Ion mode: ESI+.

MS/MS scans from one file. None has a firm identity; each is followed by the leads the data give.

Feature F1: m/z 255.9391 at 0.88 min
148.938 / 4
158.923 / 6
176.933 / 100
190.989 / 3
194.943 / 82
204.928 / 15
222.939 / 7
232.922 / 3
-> Likely inorganic or metal-containing ion.

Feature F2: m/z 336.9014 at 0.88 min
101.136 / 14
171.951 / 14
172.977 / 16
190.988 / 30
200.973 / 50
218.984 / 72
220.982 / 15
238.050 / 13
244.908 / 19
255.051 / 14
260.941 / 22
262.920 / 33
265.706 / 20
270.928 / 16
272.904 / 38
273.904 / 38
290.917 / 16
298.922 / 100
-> Likely inorganic or metal-containing ion.

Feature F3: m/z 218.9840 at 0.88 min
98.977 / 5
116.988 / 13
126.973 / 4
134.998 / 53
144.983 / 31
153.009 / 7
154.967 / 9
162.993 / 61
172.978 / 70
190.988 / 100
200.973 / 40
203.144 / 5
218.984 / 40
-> Tentative composition C7H4N2NaO3S+. This spectrum alone may not be enough to confirm it.
Peaks: 134.998: C4H4N2NaS+; 162.993: C5H4N2NaOS+; 190.988: C6H4N2NaO2S+; 218.984: C7H4N2NaO3S+ (precursor)

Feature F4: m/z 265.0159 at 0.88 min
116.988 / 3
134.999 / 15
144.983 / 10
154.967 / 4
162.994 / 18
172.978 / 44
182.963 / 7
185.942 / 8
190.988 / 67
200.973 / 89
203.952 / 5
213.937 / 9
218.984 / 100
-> Likely inorganic or metal-containing ion.

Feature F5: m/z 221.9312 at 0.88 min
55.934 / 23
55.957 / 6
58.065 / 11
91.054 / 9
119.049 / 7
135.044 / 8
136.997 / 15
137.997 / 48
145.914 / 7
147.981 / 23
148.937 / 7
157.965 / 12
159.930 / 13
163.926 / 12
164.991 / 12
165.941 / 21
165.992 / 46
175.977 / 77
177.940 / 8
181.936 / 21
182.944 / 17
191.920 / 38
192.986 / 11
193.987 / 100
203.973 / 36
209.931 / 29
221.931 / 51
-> Likely inorganic or metal-containing ion.

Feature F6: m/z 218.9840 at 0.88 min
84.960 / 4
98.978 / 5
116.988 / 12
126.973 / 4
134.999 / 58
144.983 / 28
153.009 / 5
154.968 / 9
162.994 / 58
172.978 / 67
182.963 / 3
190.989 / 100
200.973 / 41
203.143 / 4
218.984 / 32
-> Tentative composition C7H4N2NaO3S+. This spectrum alone may not be enough to confirm it.
Peaks: 134.999: C4H4N2NaS+; 162.994: C5H4N2NaOS+; 190.989: C6H4N2NaO2S+; 218.984: C7H4N2NaO3S+ (precursor)

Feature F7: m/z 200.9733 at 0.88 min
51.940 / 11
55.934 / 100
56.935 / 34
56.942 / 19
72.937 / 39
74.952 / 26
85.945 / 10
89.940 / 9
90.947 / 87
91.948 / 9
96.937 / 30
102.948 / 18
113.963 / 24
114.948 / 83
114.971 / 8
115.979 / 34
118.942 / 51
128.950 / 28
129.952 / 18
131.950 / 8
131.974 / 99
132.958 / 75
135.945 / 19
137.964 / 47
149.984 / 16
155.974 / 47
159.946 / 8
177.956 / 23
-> Likely inorganic or metal-containing ion.

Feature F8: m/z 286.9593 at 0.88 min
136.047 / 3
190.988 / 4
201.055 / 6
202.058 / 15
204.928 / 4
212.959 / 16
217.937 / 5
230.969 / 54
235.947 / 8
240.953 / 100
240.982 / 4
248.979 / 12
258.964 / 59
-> Likely inorganic or metal-containing ion.

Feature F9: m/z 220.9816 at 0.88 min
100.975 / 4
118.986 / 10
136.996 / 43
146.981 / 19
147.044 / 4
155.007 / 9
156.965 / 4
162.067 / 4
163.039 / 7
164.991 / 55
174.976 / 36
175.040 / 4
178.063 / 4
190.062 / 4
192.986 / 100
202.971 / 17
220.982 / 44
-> Precursor loses H2O to 202.971, CO to 192.986, CH2O2 to 174.976, C2H2O3 to 146.981.

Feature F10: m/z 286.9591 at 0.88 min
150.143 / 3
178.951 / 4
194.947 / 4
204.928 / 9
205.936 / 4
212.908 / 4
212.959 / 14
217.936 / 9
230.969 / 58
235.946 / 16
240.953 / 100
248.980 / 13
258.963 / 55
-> Likely inorganic or metal-containing ion.

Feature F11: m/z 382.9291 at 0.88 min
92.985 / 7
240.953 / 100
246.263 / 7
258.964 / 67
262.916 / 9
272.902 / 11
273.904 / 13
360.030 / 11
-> Likely inorganic or metal-containing ion.

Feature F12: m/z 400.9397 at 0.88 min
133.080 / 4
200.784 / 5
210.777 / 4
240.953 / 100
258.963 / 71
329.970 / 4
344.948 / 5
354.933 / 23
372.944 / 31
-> Likely inorganic or metal-containing ion.

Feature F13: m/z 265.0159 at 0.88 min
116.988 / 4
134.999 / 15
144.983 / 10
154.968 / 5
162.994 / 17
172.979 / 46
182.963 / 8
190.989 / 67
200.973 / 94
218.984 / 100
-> Likely inorganic or metal-containing ion. This scan alone may not settle the call.

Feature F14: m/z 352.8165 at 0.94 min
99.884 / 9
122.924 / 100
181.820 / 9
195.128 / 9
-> Likely inorganic or metal-containing ion.

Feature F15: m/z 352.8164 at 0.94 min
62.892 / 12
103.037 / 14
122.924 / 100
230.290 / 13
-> Likely inorganic or metal-containing ion.

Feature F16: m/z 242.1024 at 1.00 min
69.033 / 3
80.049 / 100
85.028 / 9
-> [M]+ of C11H16NO5; best candidate, uncertain: 2-(hydroxymethyl)-6-pyridin-1-ium-1-yloxane-3,4,5-triol, OCC1OC([n+]2ccccc2)C(O)C(O)C1O.
Possible structures for C11H16NO5 [M]+ (probability): 2-(hydroxymethyl)-6-pyridin-1-ium-1-yloxane-3,4,5-triol, OCC1OC([n+]2ccccc2)C(O)C(O)C1O, p=0.66; not listed, p=0.34
Peaks: 80.049: C5H6N+; 85.028: C4H5O2+

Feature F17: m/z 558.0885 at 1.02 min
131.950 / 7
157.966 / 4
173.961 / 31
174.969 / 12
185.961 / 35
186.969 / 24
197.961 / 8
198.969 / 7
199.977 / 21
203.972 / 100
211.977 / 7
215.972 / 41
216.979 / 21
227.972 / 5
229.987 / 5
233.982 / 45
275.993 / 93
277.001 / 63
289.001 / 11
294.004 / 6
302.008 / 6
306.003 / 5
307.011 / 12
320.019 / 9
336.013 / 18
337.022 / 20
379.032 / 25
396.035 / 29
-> Precursor loses C6H10O5 to 396.035, C12H20O10 to 233.982.

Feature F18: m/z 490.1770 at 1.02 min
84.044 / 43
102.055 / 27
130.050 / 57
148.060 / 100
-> Probably not a sample metabolite as such: magnesium adduct ion, MgC17H30N4O11+.

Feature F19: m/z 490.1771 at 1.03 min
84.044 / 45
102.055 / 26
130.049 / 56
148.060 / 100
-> Probably not a sample metabolite as such: magnesium adduct ion, MgC17H30N4O11+.
